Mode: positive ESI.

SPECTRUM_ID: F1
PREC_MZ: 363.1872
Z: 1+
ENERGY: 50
(256.927 0.137); (217.892 0.107); (166.845 0.126); (129.103 0.594) C6H13N2O+; (91.976 0.112); (90.943 0.119);
(84.081 1.000) C5H10N+; (79.039 0.113) C2H7O3+; (60.068 0.141)
C14H27N4O7+; most likely C14H26N4O7 as [M+H]+. No structure assigned. A better scan would help confirm this. Elutes at 15.2 min.

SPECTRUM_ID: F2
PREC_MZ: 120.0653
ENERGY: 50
(103.054 1.000); (102.055 0.106) C4H8NO2+; (93.070 0.142); (91.054 0.079); (77.038 0.069); (74.060 0.562) C3H8NO+;
(57.033 0.058) C3H5O+; (56.049 0.547) C3H6N+
Ion formula C4H10NO3+; adduct and structure open. Class: Carboxylic acids and derivatives. Elutes at 15.2 min.

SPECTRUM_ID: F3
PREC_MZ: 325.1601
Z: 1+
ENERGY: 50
(128.071 1.000) C6H10NO2+; (117.943 0.530); (84.080 0.562) C5H10N+; (84.072 0.550); (82.065 0.818) C5H8N+
C12H25N2O8+; most likely C12H24N2O8 as [M+H]+. No structure assigned. Elutes at 15.2 min.
Ranked candidates for C12H24N2O8 [M+H]+: 5-(beta-galactosyloxy)-lysine, NCC(CCC(N)C(=O)O)OC1OC(CO)C(O)C(O)C1O (0.44); NCC(O)CCC(NC1OC(CO)C(O)C(O)C1O)C(=O)O (0.06); NCCCCC(NC1OC(CO)C(O)C(O)C1O)C(=O)OO (0.05); not listed (0.45)

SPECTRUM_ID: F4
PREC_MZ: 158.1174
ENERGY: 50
(158.117 0.583) C8H16NO2+ (precursor); (112.112 1.000) C7H14N+; (56.050 0.159) C3H6N+; (54.898 0.093); (43.910 0.100)
C8H16NO2+; most likely C8H15NO2 as [M+H]+. No structure assigned. Class: Carboxylic acids and derivatives. Elutes at 15.2 min.

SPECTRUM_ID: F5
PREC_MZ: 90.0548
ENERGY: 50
(90.055 0.045) C3H8NO2+ (precursor); (44.049 1.000) C2H6N+
Tentatively Alanine, CC(N)C(=O)O (C3H7NO2, [M+H]+). Class: Carboxylic acids and derivatives. Elutes at 15.2 min.
Ranked candidates for C3H7NO2 [M+H]+: Alanine, CC(N)C(=O)O (0.51); Sarcosine, CNCC(=O)O (0.13); not listed (0.36)

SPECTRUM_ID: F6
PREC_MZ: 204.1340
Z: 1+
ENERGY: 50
(187.108 0.044) C8H15N2O3+; (84.081 1.000) C5H10N+
Tentatively lysylglycine, NCCCCC(N)C(=O)NCC(=O)O or a related isomer (C8H17N3O3, [M+H]+). Class: Carboxylic acids and derivatives. Elutes at 15.2 min.
Ranked candidates for C8H17N3O3 [M+H]+: lysylglycine, NCCCCC(N)C(=O)NCC(=O)O (0.67); not listed (0.33)

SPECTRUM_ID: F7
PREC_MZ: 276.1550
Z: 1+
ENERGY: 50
(129.102 0.062) C6H13N2O+; (84.081 1.000) C5H10N+
Tentatively lysylglutamic acid, NCCCCC(N)C(=O)NC(CCC(=O)O)C(=O)O or a related isomer (C11H21N3O5, [M+H]+). Class: Carboxylic acids and derivatives. Elutes at 15.2 min.
Ranked candidates for C11H21N3O5 [M+H]+: lysylglutamic acid, NCCCCC(N)C(=O)NC(CCC(=O)O)C(=O)O (0.54); gamma-Glutamyllysine, NCCCCC(NC(=O)CCC(N)C(=O)O)C(=O)O (0.03); not listed (0.43)

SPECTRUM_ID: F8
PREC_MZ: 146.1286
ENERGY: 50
(129.102 0.114) C6H13N2O+; (84.081 1.000) C5H10N+; (56.049 0.046) C3H6N+
Tentatively Lysinamide, NCCCCC(N)C(N)=O (C6H15N3O, [M+H]+). Class: Carboxylic acids and derivatives. Elutes at 15.2 min.
Ranked candidates for C6H15N3O [M+H]+: Lysinamide, NCCCCC(N)C(N)=O (0.67); not listed (0.33)

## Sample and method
Species: Escherichia coli
Instrument: Thermo Orbitrap Exploris 240
Run details: strain: clinical isolate; material: culture supernatant; dose: 4x MIC; time: 2 h
Data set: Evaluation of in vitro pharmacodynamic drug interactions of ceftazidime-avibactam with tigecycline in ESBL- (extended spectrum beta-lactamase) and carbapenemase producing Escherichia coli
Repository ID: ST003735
